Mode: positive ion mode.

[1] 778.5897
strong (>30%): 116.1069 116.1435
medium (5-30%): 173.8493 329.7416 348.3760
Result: No confident match or formula. Retention 901 s. Collision energy 21.

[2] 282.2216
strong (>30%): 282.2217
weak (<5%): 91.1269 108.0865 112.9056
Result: Ion formula probably C20H28N+. Retention 980 s. Collision energy 21.

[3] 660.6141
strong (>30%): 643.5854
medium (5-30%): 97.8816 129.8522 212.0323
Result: Likely inorganic or metal-containing ion. Retention 975 s. Collision energy 21.

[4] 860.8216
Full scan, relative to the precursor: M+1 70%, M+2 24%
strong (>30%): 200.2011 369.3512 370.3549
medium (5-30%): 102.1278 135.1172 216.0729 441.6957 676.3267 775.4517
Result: Not annotated. Retention 882 s. Collision energy 21.

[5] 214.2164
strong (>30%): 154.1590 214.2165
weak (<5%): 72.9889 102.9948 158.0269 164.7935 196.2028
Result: C13H28NO+; most likely C13H27NO as [M+H]+. No structure assigned. Retention 952 s. Collision energy 21.
Peaks:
154.1590 C10H20N+ (C3H8O lost)
214.2165 C13H28NO+ (precursor)

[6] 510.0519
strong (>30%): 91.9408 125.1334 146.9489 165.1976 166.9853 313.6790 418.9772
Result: Likely inorganic or metal-containing ion. Retention 910 s. Collision energy 21.

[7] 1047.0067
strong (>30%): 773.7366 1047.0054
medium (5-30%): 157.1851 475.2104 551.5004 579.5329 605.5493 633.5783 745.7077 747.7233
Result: C67H132NO6+; most likely C67H128O6 as [M+NH4]+. No structure assigned. A better scan would help confirm this. Retention 891 s. Collision energy 21.
Peaks:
579.5329 C37H71O4+
605.5493 C39H73O4+
745.7077 C49H93O4+
747.7233 C49H95O4+
773.7366 C51H97O4+
1047.0054 C67H132NO6+ (precursor)

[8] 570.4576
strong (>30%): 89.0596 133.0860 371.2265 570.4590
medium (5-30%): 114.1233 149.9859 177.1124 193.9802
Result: C29H64NO9+; most likely C29H60O9 as [M+NH4]+. No structure assigned. Class: Organooxygen compounds. Retention 899 s. Collision energy 21.
Chance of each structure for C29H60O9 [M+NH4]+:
CCCCCCCCCCCC(C)OCCOCCOCCOCCOCCOCCOCCOCCO, p=0.26
CCCCCCCCCCCCCOCCOCCOCCOCCOCCOCCOCCOCCO, p=0.14
CCCCCCCCCCC(CC)OCCOCCOCCOCCOCCOCCOCCOCCO (in silico), p=0.04
CCCCCCC(CCCCCC)OCCOCCOCCOCCOCCOCCOCCOCCO (in silico), p=0.03
something else, p=0.53
Peaks:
89.0596 C4H9O2+
133.0860 C6H13O3+
177.1124 C8H17O4+
371.2265 C16H35O9+ (C13H29N lost)
570.4590 C29H64NO9+ (precursor)

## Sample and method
Organism: Homo sapiens; human cytomegalovirus
MS platform: Thermo Orbitrap Exploris 240
Strain: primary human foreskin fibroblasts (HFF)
Method: positive mode, reversed phase C18
Treatment: HCMV infection with vehicle (water)
Material: cultured primary fibroblast cells
Time: 72 hours post infection
Run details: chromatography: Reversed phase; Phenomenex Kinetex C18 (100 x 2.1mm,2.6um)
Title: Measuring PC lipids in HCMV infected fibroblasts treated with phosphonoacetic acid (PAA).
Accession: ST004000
